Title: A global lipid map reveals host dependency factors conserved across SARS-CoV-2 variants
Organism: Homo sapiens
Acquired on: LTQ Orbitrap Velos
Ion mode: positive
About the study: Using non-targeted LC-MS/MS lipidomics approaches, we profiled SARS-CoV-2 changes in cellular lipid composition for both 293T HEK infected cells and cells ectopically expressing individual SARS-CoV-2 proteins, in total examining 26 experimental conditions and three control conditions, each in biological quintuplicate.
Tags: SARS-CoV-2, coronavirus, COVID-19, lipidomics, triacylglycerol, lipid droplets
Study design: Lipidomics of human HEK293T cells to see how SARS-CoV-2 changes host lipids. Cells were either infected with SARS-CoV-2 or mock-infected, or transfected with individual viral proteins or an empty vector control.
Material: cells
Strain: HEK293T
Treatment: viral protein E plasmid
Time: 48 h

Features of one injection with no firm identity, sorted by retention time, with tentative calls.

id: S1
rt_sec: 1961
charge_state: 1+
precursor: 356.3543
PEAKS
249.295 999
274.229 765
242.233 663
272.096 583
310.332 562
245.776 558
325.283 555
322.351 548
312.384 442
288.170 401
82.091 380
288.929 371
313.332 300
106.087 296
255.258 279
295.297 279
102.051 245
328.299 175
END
Best ion formula, uncertain: C22H46NO2+.

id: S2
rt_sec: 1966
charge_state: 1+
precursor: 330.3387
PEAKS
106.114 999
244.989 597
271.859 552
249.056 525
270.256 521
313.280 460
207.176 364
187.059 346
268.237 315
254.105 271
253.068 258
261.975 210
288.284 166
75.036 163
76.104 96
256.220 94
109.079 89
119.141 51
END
Best ion formula, uncertain: C20H44NO2+. Much of the strong signal is not assigned to this ion.

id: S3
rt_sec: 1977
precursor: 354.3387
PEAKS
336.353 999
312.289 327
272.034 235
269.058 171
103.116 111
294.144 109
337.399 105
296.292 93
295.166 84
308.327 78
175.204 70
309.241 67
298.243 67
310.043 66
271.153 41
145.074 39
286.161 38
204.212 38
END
Best ion formula, uncertain: C22H44NO2+. A better scan would help confirm this. Much of the strong signal is not assigned to this ion.

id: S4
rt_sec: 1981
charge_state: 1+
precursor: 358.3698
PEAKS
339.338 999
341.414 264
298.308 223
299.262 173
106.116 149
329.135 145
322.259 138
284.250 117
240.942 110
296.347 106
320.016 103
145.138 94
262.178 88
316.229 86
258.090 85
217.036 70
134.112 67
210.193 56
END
Best ion formula, uncertain: C22H48NO2+.

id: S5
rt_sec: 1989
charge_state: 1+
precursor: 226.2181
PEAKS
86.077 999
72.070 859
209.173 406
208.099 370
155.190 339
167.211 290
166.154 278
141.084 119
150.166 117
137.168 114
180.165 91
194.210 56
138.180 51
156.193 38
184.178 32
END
Best ion formula, uncertain: C14H28NO+. A better scan would help confirm this. Much of the strong signal is not assigned to this ion.

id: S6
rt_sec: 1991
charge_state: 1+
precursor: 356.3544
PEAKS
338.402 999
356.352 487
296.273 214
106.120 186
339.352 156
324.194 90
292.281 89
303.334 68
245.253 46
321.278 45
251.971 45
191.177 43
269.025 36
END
Best ion formula, uncertain: C22H46NO2+. Much of the strong signal is not assigned to this ion.

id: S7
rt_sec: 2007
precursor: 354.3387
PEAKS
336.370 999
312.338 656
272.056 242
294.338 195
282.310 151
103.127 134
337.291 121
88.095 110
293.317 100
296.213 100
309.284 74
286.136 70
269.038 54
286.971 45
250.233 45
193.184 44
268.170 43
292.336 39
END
Best ion formula, uncertain: C22H44NO2+. A better scan would help confirm this. Much of the strong signal is not assigned to this ion.

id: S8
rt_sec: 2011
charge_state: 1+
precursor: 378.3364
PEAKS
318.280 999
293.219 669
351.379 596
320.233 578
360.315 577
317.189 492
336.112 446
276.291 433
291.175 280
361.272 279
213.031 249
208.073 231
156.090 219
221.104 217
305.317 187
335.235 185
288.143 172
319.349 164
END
Ion formula C22H45NNaO2+; adduct and structure open. This ion alone may not settle the call. Much of the strong signal is not assigned to this ion.

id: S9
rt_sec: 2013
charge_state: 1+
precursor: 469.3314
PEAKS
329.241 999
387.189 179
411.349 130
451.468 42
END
Best ion formula, uncertain: C28H46NaO4+. A better scan would help confirm this. Much of the strong signal is not assigned to this ion.

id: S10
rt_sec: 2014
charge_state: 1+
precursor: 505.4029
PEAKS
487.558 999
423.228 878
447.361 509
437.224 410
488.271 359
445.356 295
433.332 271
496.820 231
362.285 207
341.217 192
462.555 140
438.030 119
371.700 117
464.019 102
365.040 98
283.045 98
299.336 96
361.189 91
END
Best ion formula, uncertain: C30H53N2O4+. A better scan would help confirm this. Much of the strong signal is not assigned to this ion.

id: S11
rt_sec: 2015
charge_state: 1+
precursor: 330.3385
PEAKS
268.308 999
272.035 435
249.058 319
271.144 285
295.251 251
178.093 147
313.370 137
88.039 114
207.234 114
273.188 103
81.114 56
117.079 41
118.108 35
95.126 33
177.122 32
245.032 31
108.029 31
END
Best ion formula, uncertain: C20H44NO2+. Much of the strong signal is not assigned to this ion.

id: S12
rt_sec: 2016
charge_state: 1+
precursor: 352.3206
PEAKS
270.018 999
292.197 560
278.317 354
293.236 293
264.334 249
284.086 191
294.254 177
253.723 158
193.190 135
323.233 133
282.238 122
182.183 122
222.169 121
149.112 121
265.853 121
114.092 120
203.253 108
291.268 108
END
Best ion formula, uncertain: C20H43NNaO2+. This ion alone may not settle the call. Much of the strong signal is not assigned to this ion.

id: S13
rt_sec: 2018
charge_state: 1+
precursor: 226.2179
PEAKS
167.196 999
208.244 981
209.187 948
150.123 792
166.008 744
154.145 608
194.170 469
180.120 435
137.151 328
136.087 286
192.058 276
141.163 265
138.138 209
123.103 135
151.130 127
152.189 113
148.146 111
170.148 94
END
Best ion formula, uncertain: C14H28NO+. A better scan would help confirm this. Much of the strong signal is not assigned to this ion.

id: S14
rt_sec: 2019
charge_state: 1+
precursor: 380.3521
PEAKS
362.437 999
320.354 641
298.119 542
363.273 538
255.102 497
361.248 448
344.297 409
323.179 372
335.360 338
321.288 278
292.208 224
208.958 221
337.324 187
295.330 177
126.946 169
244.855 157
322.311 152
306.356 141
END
Best ion formula, uncertain: C22H47NNaO2+. This ion alone may not settle the call. Much of the strong signal is not assigned to this ion.

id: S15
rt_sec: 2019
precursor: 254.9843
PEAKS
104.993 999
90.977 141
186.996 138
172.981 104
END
Reads as salt cluster ion (C5H7O6Na4+).
